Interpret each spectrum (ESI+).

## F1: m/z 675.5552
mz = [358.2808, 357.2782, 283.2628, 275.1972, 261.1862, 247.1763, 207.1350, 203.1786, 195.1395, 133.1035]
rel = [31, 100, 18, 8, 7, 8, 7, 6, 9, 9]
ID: Ion C42H75O6+, likely [M+H]+ of C42H74O6; structure open. Class: Steroids and steroid derivatives. Retention 11.9 min.
Structure candidates for C42H74O6 [M+H]+, most likely first: CCCCCCC(O)CCCCCCCCCCC(=O)OC1CCC2(C)C(CCC3C2CC(O)C2(C)C(C(C)CCC(=O)O)CCC32)C1 (in silico), p=0.08; CCCCCCC(O)CCCCCCCCCCC(=O)OC1CCC2(C)C(C1)CC(O)C1C2CCC2(C)C(C(C)CCC(=O)O)CCC12 (in silico), p=0.06; none of these, p=0.86
Fragment ions: m/z 357.2782 C24H37O2+; m/z 283.2628 C18H35O2+; m/z 261.1862 C17H25O2+; m/z 203.1786 C15H23+

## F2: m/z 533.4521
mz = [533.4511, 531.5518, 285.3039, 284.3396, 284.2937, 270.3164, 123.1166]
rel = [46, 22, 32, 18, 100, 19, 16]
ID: Best ion formula, uncertain: C32H62NaO4+. This ion alone may not settle the call. Some main peaks are unassigned, so the spectrum may be mixed. Retention 11.9 min.

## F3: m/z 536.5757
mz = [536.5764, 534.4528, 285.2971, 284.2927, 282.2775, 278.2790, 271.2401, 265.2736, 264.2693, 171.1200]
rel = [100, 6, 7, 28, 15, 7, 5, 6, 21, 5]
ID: Best ion formula, uncertain: C36H74NO+. This scan alone may not settle the call. Retention 11.7 min.

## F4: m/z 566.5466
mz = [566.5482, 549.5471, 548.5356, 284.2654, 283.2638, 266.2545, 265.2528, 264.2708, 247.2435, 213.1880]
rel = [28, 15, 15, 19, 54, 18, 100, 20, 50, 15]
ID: Best ion formula, uncertain: C36H72NO3+. This scan alone may not settle the call. Retention 11.9 min.

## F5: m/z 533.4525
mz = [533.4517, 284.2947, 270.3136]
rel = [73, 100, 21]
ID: Composition C32H62NaO4+; not identified further. This ion alone may not settle the call. Some main peaks are unassigned, so the spectrum may be mixed. Retention 11.9 min.

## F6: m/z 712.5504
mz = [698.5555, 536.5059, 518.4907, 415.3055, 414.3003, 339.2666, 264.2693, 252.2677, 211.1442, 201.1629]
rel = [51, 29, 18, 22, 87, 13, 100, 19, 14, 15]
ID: Ion C44H74NO6+, likely [M+H]+ of C44H73NO6; structure open. Retention 11.9 min.
Structure candidates for C44H73NO6 [M+H]+, most likely first: CCCCCC=CCC=CCCCCCCCC(=O)OC1CCC2(C)C(CCC3C2CC(O)C2(C)C(C(C)CCC(=O)NCC(=O)O)CCC32)C1, p=0.47; CCCCCC=CCC=CCCCCCCCC(=O)OC1CCC2(C)C(C1)CC(O)C1C2CCC2(C)C(C(C)CCC(=O)NCC(=O)O)CCC12 (in silico), p=0.05; none of these, p=0.48
Fragment ions: m/z 536.5059 C34H66NO3+ (C10H8O3 lost); m/z 518.4907 C34H64NO2+ (C10H10O4 lost); m/z 414.3003 C26H40NO3+; m/z 339.2666 C24H35O+; m/z 264.2693 C18H34N+; m/z 252.2677 C17H34N+; m/z 201.1629 C15H21+

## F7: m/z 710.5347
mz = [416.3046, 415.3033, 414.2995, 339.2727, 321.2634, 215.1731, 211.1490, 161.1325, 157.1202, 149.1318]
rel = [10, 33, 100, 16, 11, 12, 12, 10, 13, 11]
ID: Best ion formula, uncertain: C44H72NO6+. Retention 11.9 min.
Structure candidates for C44H71NO6 [M+H]+, most likely first: CCC=CCC=CCC=CCCCCCCCC(=O)OC1CCC2(C)C(CCC3C2CC(O)C2(C)C(C(C)CCC(=O)NCC(=O)O)CCC32)C1, p=0.25; none of these, p=0.75
Fragment ions: m/z 414.2995 C26H40NO3+; m/z 321.2634 C17H37O5+; m/z 211.1490 C16H19+; m/z 161.1325 C12H17+; m/z 149.1318 C11H17+

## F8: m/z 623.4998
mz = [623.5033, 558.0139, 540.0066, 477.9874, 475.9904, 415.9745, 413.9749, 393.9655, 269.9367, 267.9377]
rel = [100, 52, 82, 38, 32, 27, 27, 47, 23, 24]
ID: No confident formula. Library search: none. Retention 11.8 min.

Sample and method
Species: Homo sapiens
MS platform: maXis
Study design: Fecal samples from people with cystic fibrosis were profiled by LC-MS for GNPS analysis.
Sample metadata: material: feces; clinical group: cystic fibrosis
Dataset: CF Fecal study
Tags: cystic fibrosis, fecal
